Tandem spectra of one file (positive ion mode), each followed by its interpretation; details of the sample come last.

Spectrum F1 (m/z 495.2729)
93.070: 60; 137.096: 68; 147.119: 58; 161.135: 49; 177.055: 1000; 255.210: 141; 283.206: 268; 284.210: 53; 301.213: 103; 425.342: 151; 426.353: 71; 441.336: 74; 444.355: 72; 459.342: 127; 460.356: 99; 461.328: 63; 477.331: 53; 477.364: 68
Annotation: Ion formula probably C30H39O6+. RT = 6.1 min.
Fragment ions: 301.213 C20H29O2+; 283.206 C20H27O+; 255.210 C19H27+; 177.055 C10H9O3+; 137.096 C9H13O+; 93.070 C7H9+

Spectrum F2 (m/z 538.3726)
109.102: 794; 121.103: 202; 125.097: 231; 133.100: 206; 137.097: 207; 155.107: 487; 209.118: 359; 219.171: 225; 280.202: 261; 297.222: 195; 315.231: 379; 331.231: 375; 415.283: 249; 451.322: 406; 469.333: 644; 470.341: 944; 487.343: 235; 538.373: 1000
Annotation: Ion formula probably C30H52NO7+. This ion alone may not settle the call. RT = 6.2 min.
Fragment ions: 538.373 precursor; 470.341 C26H48NO6+; 315.231 C21H31O2+; 209.118 C12H17O3+; 155.107 C9H15O2+; 137.097 C9H13O+; 125.097 C8H13O+; 109.102 C8H13+

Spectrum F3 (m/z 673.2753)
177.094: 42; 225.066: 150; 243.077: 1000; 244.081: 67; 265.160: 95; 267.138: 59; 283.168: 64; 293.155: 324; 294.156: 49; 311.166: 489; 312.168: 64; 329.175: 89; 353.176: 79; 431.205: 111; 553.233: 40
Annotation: Unassigned. RT = 6.2 min

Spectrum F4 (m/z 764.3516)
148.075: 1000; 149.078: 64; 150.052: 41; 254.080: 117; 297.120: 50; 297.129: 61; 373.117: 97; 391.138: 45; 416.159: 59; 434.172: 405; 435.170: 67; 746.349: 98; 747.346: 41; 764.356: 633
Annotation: Ion C44H50N3O9+, likely [M+H]+ of C44H49N3O9; structure open. RT = 6.2 min.
Fragment ions: 764.356 precursor; 746.349 C44H48N3O8+; 391.138 C20H23O8+; 373.117 C22H17N2O4+; 254.080 C15H12NO3+; 148.075 C9H10NO+

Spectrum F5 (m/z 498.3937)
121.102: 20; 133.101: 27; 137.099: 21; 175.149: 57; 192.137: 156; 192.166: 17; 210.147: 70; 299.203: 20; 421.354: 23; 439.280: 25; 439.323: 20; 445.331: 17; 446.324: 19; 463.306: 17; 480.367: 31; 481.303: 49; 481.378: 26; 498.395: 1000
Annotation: Ion formula probably C32H52NO3+. This ion alone may not settle the call. RT = 6.2 min.
Fragment ions: 498.395 precursor; 439.323 C29H43O3+; 299.203 C20H27O2+; 210.147 C12H20NO2+; 192.137 C12H18NO+; 175.149 C13H19+

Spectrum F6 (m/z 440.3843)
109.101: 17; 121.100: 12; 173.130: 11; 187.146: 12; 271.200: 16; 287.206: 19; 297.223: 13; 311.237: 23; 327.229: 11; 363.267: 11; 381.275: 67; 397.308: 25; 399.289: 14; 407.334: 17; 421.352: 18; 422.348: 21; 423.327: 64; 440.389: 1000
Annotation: Unknown. RT = 6.2 min

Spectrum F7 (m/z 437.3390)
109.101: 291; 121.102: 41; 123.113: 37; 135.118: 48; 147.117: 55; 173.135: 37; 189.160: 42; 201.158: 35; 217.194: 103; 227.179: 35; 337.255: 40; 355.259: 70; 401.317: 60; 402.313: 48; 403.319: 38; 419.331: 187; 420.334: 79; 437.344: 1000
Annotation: Ion formula probably C30H45O2+. RT = 6.2 min.
Fragment ions: 437.344 precursor; 419.331 C30H43O+; 401.317 C30H41+; 355.259 C24H35O2+; 337.255 C24H33O+; 227.179 C17H23+; 217.194 C16H25+; 147.117 C11H15+; 135.118 C10H15+; 109.101 C8H13+

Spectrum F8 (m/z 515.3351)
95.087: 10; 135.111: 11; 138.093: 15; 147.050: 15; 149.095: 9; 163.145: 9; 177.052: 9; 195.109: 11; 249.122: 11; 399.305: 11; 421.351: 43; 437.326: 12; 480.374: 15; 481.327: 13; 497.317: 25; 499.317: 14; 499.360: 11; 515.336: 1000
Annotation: Low-mass fragments fit 138.093 C8H12NO+, 135.111 C5H15N2O2+. RT = 6.3 min

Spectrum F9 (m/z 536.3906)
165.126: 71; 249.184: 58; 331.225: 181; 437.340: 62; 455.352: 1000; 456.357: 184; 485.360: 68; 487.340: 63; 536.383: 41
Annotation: Ranked ion formulas (unconfirmed): C31H54NO6+ (score 0.28, explains 90%). RT = 6.3 min

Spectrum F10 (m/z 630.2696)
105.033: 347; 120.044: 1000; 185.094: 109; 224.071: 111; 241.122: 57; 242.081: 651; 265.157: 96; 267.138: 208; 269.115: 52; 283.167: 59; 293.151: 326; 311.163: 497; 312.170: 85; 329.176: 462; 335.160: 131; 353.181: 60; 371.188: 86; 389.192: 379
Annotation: Ranked ion formulas (unconfirmed): C36H40NO9+ (score 0.13, explains 100%). RT = 6.3 min

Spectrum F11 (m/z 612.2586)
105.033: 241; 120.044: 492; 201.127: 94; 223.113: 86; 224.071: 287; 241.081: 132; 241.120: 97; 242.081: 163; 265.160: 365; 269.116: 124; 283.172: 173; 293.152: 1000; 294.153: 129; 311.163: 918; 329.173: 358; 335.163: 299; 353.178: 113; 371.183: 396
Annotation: Ranked ion formulas (unconfirmed): C36H38NO8+ (score 0.12, explains 100%). RT = 6.3 min

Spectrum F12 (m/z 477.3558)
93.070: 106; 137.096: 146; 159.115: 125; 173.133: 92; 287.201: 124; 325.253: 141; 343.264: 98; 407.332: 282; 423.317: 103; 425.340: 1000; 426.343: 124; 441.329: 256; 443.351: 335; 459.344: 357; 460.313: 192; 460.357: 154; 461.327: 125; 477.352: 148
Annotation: Ion formula probably C29H49O5+. RT = 6.3 min

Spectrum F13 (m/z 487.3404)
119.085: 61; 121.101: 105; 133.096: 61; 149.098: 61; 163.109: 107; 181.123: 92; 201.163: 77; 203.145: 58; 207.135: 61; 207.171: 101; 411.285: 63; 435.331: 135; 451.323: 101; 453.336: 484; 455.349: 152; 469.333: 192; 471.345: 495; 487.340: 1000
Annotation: Ion formula probably C30H47O5+. RT = 6.4 min

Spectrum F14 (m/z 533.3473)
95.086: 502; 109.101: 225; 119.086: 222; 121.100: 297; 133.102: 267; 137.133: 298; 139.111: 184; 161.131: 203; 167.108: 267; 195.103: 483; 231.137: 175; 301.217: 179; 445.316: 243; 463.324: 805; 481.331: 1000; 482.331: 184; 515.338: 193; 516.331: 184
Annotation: Ion formula C31H49O7+; adduct and structure open. RT = 6.4 min.
Fragment ions: 515.338 C31H47O6+; 445.316 C24H45O7+; 301.217 C20H29O2+; 231.137 C15H19O2+; 195.103 C11H15O3+; 167.108 C10H15O2+; 139.111 C9H15O+; 137.133 C10H17+; 119.086 C9H11+; 109.101 C8H13+; 95.086 C7H11+

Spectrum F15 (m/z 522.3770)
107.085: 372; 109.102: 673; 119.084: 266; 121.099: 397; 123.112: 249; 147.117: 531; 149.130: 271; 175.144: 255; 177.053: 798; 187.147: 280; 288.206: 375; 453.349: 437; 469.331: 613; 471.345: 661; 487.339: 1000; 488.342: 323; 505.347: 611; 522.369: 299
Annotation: Ion formula probably C30H52NO6+. RT = 6.4 min.
Fragment ions: 505.347 C30H49O6+; 487.339 C30H47O5+; 469.331 C30H45O4+; 187.147 C14H19+; 177.053 C10H9O3+; 147.117 C11H15+; 119.084 C9H11+; 109.102 C8H13+; 107.085 C8H11+

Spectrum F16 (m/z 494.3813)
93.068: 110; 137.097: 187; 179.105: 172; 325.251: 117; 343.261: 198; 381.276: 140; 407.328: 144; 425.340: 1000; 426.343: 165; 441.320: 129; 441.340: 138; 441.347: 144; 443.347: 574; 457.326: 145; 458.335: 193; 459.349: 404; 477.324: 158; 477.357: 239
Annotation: Ion formula probably C29H52NO5+. This scan alone may not settle the call. RT = 6.4 min

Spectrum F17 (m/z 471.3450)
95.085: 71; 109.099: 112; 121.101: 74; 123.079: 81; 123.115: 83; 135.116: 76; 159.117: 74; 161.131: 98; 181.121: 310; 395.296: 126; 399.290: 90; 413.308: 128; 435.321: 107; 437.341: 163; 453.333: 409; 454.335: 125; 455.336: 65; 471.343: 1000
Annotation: Ion formula probably C30H47O4+. RT = 6.4 min.
Fragment ions: 471.343 precursor; 453.333 C30H45O3+; 435.321 C30H43O2+; 413.308 C27H41O3+; 399.290 C26H39O3+; 395.296 C27H39O2+; 181.121 C11H17O2+; 159.117 C12H15+; 135.116 C10H15+; 123.115 C9H15+; 123.079 C8H11O+; 109.099 C8H13+; 95.085 C7H11+

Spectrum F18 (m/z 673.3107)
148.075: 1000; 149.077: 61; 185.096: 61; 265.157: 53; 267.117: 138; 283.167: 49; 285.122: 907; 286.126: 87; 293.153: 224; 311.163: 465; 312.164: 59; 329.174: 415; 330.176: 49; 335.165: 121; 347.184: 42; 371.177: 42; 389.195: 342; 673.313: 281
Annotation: Ion C38H45N2O9+, likely [M+H]+ of C38H44N2O9; structure open. RT = 6.4 min.
Fragment ions: 673.313 precursor; 335.165 C22H23O3+; 329.174 C20H25O4+; 293.153 C20H21O2+; 285.122 C16H17N2O3+; 185.096 C13H13O+; 148.075 C9H10NO+
Chance of each structure for C38H44N2O9 [M+H]+: CC(=O)OC12C(OC(=O)c3ccccc3NC(=O)c3ccccc3N(C)C)C(C)C3(O)C(C=C(C)C(O)C4(O)C(=O)C(C)=CC43)C1C2(C)C (in silico) (0.11); other (0.89)

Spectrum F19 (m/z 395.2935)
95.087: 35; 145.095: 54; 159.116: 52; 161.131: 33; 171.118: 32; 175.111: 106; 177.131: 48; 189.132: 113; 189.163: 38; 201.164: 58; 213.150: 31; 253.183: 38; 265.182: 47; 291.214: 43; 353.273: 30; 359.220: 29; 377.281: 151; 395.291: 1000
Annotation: Ion formula probably C27H39O2+. RT = 6.4 min

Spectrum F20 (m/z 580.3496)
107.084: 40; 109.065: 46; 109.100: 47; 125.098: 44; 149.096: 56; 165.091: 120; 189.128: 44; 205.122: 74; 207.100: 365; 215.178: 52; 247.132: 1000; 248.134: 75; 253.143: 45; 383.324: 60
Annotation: Ion formula probably C31H50NO9+. RT = 6.4 min.
Fragment ions: 253.143 C14H21O4+; 247.132 C15H19O3+; 215.178 C16H23+; 207.100 C12H15O3+; 205.122 C13H17O2+; 189.128 C13H17O+; 165.091 C10H13O2+; 149.096 C10H13O+; 125.098 C8H13O+; 109.100 C8H13+; 109.065 C7H9O+; 107.084 C8H11+

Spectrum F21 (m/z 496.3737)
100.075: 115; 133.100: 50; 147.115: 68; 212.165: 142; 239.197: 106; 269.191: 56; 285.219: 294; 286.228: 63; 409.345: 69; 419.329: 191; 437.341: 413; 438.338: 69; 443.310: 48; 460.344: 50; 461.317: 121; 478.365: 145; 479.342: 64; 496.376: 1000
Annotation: Ranked ion formulas (unconfirmed): C27H50N3O5+ (score 0.62, explains 91%). If right, neutral C27H49N3O5, [M+H]+. If C27H50N3O5+: peaks explained: 479.342 C27H47N2O5+, 478.365 C27H48N3O4+, 437.341 C25H45N2O4+, 419.329 C25H43N2O3+, 285.219 C15H29N2O3+, 269.191 C19H25O+, 212.165 C12H22NO2+, 147.115 C11H15+, 100.075 C5H10NO+. Precursor loses NH3 to 479.342, H2O to 478.365. RT = 6.5 min

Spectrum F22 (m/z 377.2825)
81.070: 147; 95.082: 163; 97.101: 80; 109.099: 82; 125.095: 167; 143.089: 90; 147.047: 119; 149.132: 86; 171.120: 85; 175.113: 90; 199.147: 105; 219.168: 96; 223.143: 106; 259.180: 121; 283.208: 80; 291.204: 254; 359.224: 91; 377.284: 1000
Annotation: Ion formula probably C27H37O+. May be an in-source fragment. RT = 6.5 min

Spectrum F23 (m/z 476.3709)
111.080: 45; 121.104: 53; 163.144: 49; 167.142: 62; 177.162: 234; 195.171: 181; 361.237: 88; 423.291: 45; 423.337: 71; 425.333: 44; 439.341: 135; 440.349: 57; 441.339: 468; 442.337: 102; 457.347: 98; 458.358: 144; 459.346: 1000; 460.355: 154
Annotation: Ion formula probably C29H50NO4+. RT = 6.6 min.
Fragment ions: 459.346 C29H47O4+; 458.358 C29H48NO3+; 441.339 C29H45O3+; 440.349 C29H46NO2+; 361.237 C22H33O4+; 177.162 C13H21+; 167.142 C11H19O+; 111.080 C7H11O+

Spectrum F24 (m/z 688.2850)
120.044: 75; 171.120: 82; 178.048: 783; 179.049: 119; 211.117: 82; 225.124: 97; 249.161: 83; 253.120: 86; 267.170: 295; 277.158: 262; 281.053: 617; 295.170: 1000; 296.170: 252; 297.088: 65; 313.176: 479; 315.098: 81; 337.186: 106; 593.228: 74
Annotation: Ranked ion formulas (unconfirmed): C31H46NO16+ (score 0.20, explains 94%). RT = 6.6 min

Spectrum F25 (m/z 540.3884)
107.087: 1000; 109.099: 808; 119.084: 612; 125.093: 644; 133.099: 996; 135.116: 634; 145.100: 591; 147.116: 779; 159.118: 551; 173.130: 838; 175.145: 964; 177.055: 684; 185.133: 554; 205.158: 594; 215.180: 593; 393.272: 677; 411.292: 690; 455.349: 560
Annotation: Ion formula C30H54NO7+; adduct and structure open. This scan alone may not settle the call. RT = 6.6 min.
Fragment ions: 411.292 C27H39O3+; 215.180 C16H23+; 205.158 C14H21O+; 185.133 C14H17+; 177.055 C10H9O3+; 173.130 C13H17+; 159.118 C12H15+; 147.116 C11H15+; 145.100 C11H13+; 135.116 C10H15+; 119.084 C9H11+; 107.087 C8H11+

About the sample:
Organism: Euphorbia milii
MS platform: Maxis II q-TOF
Preparation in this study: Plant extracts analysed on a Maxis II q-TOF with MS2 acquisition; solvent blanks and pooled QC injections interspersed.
Data set: Various plant parts
